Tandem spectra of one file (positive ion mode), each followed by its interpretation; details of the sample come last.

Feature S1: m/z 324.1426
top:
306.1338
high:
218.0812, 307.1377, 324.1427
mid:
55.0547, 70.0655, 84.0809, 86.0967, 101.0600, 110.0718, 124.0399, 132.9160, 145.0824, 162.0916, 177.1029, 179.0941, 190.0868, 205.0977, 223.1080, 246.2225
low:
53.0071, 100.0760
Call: Fragments with one fitting formula: 124.0399 C6H6NO2+, 110.0718 C5H8N3+, 101.0600 C5H9O2+, 86.0967 C5H12N+, 84.0809 C5H10N+, 70.0655 C4H8N+, 55.0547 C4H7+. No formula scored well. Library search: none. tR 62 s.

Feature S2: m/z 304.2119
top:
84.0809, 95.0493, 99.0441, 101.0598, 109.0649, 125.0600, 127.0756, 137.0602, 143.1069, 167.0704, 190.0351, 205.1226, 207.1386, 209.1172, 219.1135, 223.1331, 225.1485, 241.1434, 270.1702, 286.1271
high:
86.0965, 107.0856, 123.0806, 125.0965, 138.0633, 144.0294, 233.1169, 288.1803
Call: Ion formula probably C15H30NO5+. Confidence 0.65. tR 130 s.
Peaks:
- m/z 288.1803 C14H26NO5+ (CH4 lost)
- m/z 270.1702 C14H24NO4+ (CH6O lost)
- m/z 241.1434 C13H21O4+ (C2H9NO lost)
- m/z 225.1485 C13H21O3+ (C2H9NO2 lost)
- m/z 223.1331 C13H19O3+ (C2H11NO2 lost)
- m/z 209.1172 C12H17O3+ (C3H13NO2 lost)
- m/z 207.1386 C13H19O2+ (C2H11NO3 lost)
- m/z 205.1226 C13H17O2+ (C2H13NO3 lost)
- m/z 167.0704 C9H11O3+
- m/z 144.0294 C5H6NO4+
- m/z 143.1069 C8H15O2+
- m/z 137.0602 C8H9O2+
- m/z 127.0756 C7H11O2+
- m/z 125.0965 C8H13O+
- m/z 125.0600 C7H9O2+
- m/z 123.0806 C8H11O+
- m/z 109.0649 C7H9O+
- m/z 107.0856 C8H11+
- m/z 101.0598 C5H9O2+
- m/z 99.0441 C5H7O2+
- m/z 95.0493 C6H7O+
- m/z 86.0965 C5H12N+
- m/z 84.0809 C5H10N+

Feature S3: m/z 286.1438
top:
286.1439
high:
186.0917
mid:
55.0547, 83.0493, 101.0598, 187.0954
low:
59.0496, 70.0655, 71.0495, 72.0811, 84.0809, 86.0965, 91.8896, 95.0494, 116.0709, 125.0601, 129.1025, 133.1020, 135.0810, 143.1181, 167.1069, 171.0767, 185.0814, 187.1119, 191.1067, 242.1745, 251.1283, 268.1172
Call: Ion formula probably C17H20NO3+. Confidence 0.85. tR 135 s.
Peaks:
- m/z 286.1439 precursor
- m/z 187.1119 C13H15O+ (C4H5NO2 lost)
- m/z 186.0917 C12H12NO+
- m/z 167.1069 C10H15O2+
- m/z 135.0810 C9H11O+
- m/z 133.1020 C10H13+
- m/z 125.0601 C7H9O2+
- m/z 116.0709 C5H10NO2+
- m/z 101.0598 C5H9O2+
- m/z 86.0965 C5H12N+
- m/z 84.0809 C5H10N+
- m/z 83.0493 C5H7O+
- m/z 72.0811 C4H10N+
- m/z 71.0495 C4H7O+
- m/z 70.0655 C4H8N+
- m/z 59.0496 C3H7O+
- m/z 55.0547 C4H7+

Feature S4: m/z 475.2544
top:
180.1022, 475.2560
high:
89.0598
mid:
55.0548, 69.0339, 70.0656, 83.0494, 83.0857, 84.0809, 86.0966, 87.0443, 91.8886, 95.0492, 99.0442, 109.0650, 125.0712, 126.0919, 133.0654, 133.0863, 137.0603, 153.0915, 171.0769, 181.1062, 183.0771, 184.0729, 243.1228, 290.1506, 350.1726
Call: Fragments with one fitting formula: 171.0769 C7H11N2O3+, 153.0915 C9H13O2+, 137.0603 C8H9O2+, 133.0863 C6H13O3+, 126.0919 C7H12NO+, 125.0712 C6H9N2O+, 109.0650 C7H9O+, 99.0442 C5H7O2+, 95.0492 C6H7O+, 89.0598 C4H9O2+, 87.0443 C4H7O2+, 86.0966 C5H12N+, 84.0809 C5H10N+, 83.0857 C6H11+, 83.0494 C5H7O+, 70.0656 C4H8N+, 69.0339 C4H5O+, 55.0548 C4H7+. No formula scored well. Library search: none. tR 180 s.

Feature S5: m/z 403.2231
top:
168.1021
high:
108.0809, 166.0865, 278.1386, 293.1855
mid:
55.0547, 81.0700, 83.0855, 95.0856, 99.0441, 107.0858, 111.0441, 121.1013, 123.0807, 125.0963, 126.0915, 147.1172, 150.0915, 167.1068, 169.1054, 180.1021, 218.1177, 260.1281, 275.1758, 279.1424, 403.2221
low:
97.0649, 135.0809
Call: Tentative formulas, best first: C22H31N2O5+, score 0.70. The first would be C22H30N2O5 as [M+H]+. If C22H31N2O5+: fragments: 293.1855 C16H25N2O3+, 278.1386 C15H20NO4+, 275.1758 C16H23N2O2+, 260.1281 C15H18NO3+, 218.1177 C13H16NO2+, 180.1021 C10H14NO2+, 168.1021 C9H14NO2+, 167.1068 C10H15O2+, 166.0865 C9H12NO2+, 150.0915 C9H12NO+, 147.1172 C11H15+, 135.0809 C9H11O+, 126.0915 C7H12NO+, 125.0963 C8H13O+, 123.0807 C8H11O+, 121.1013 C9H13+, 111.0441 C6H7O2+, 108.0809 C7H10N+, 107.0858 C8H11+, 99.0441 C5H7O2+, 97.0649 C6H9O+, 95.0856 C7H11+, 83.0855 C6H11+, 81.0700 C6H9+, 55.0547 C4H7+. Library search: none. tR 214 s.

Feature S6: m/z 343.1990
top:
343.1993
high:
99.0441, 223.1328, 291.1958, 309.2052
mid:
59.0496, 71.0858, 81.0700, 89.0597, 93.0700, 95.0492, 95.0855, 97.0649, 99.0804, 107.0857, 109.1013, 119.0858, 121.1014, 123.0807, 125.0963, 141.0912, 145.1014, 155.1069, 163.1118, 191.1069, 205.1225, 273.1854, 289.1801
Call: Ion formula probably C18H28N2NaO3+. This ion alone may not settle the call. Confidence 0.79. tR 230 s.
Peaks:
- m/z 343.1993 precursor
- m/z 291.1958 C18H27O3+ (HN2Na lost)
- m/z 289.1801 C18H25O3+ (H3N2Na lost)
- m/z 273.1854 C18H25O2+ (H3N2NaO lost)
- m/z 223.1328 C13H19O3+
- m/z 205.1225 C13H17O2+
- m/z 191.1069 C12H15O2+
- m/z 163.1118 C11H15O+
- m/z 155.1069 C9H15O2+
- m/z 145.1014 C11H13+
- m/z 141.0912 C8H13O2+
- m/z 125.0963 C8H13O+
- m/z 123.0807 C8H11O+
- m/z 121.1014 C9H13+
- m/z 119.0858 C9H11+
- m/z 109.1013 C8H13+
- m/z 107.0857 C8H11+
- m/z 99.0804 C6H11O+
- m/z 99.0441 C5H7O2+
- m/z 97.0649 C6H9O+
- m/z 95.0855 C7H11+
- m/z 95.0492 C6H7O+
- m/z 93.0700 C7H9+
- m/z 81.0700 C6H9+
- m/z 71.0858 C5H11+
- m/z 59.0496 C3H7O+

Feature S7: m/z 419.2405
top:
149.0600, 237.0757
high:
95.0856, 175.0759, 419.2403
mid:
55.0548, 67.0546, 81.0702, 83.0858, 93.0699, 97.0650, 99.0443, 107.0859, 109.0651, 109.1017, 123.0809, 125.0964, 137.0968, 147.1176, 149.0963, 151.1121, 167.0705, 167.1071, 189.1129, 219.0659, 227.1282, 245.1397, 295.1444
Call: Fragments with one fitting formula: 167.1071 C10H15O2+, 151.1121 C10H15O+, 149.0963 C10H13O+, 147.1176 C11H15+, 137.0968 C9H13O+, 125.0964 C8H13O+, 123.0809 C8H11O+, 109.1017 C8H13+, 109.0651 C7H9O+, 107.0859 C8H11+, 99.0443 C5H7O2+, 97.0650 C6H9O+, 95.0856 C7H11+, 93.0699 C7H9+, 83.0858 C6H11+, 81.0702 C6H9+, 67.0546 C5H7+, 55.0548 C4H7+. No formula scored well. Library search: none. tR 238 s.

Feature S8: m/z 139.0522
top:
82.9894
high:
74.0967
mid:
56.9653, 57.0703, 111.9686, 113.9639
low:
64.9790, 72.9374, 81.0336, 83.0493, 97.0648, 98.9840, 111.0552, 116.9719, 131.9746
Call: [M+H]+ of C4H11O3P; best candidate, uncertain: diethyl phosphonate, CCO[PH](=O)OCC. Confidence 0.52. tR 253 s.
Possible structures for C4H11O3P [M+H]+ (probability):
- 52% diethyl phosphonate, CCO[PH](=O)OCC
- 48% something else
Peaks:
- m/z 82.9894 H4O3P+ (C4H8 lost)
- m/z 57.0703 C4H9+ (H3O3P lost)

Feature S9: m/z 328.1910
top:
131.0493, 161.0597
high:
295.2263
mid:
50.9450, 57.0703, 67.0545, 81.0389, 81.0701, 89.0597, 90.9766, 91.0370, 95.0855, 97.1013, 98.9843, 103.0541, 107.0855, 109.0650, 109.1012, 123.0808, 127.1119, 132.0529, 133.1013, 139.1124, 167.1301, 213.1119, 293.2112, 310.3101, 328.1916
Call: Ion formula probably C20H26NO3+. Confidence 0.89. tR 314 s.
Peaks:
- m/z 328.1916 precursor
- m/z 161.0597 C10H9O2+
- m/z 139.1124 C9H15O+
- m/z 133.1013 C10H13+
- m/z 131.0493 C9H7O+
- m/z 127.1119 C8H15O+
- m/z 123.0808 C8H11O+
- m/z 109.1012 C8H13+
- m/z 109.0650 C7H9O+
- m/z 107.0855 C8H11+
- m/z 103.0541 C8H7+
- m/z 97.1013 C7H13+
- m/z 95.0855 C7H11+
- m/z 81.0701 C6H9+
- m/z 67.0545 C5H7+
- m/z 57.0703 C4H9+

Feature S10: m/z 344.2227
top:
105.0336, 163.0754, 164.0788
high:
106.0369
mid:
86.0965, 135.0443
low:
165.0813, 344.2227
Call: Ion formula probably C21H30NO3+. A better scan would help confirm this. Confidence 0.82. tR 342 s.
Peaks:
- m/z 344.2227 precursor
- m/z 163.0754 C10H11O2+
- m/z 135.0443 C8H7O2+
- m/z 105.0336 C7H5O+
- m/z 86.0965 C5H12N+

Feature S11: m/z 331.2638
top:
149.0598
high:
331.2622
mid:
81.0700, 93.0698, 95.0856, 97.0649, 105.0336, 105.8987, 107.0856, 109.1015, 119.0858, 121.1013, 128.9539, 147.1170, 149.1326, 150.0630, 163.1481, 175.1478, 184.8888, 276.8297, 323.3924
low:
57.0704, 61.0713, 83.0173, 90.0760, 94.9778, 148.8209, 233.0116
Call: Ion formula probably C22H35O2+. Confidence 0.82. tR 407 s.
Peaks:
- m/z 331.2622 precursor
- m/z 175.1478 C13H19+
- m/z 163.1481 C12H19+
- m/z 149.1326 C11H17+
- m/z 149.0598 C9H9O2+
- m/z 147.1170 C11H15+
- m/z 121.1013 C9H13+
- m/z 119.0858 C9H11+
- m/z 109.1015 C8H13+
- m/z 107.0856 C8H11+
- m/z 105.0336 C7H5O+
- m/z 97.0649 C6H9O+
- m/z 95.0856 C7H11+
- m/z 93.0698 C7H9+
- m/z 81.0700 C6H9+
- m/z 57.0704 C4H9+
